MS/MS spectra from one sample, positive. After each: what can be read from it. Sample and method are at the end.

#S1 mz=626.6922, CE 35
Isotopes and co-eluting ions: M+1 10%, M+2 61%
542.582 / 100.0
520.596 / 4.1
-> Reads as inorganic or metal-containing ion. Confidence 0.65. Retention time: 665 s.

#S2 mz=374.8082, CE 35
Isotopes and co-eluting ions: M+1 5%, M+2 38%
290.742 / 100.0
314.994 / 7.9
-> Reads as inorganic or metal-containing ion. This scan alone may not settle the call. Confidence 0.78. Retention time: 665 s.

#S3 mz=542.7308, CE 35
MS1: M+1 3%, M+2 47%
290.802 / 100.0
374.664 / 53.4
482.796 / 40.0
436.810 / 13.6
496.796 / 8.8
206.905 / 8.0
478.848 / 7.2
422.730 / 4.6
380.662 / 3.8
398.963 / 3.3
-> Reads as inorganic or metal-containing ion. Confidence 0.80. Retention time: 666 s.

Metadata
Listed for the study as a whole: Petroselinum crispum, blank sample
Acquired on: LTQ-FT (Thermo Fisher Scientific)
This injection: treatment: cultivation shelf grown, 15N labeled; organism: Petroselinum crispum; cultivar: Paramount; tissue: shoot
Data set: LC-MS analysis of parsley
Repository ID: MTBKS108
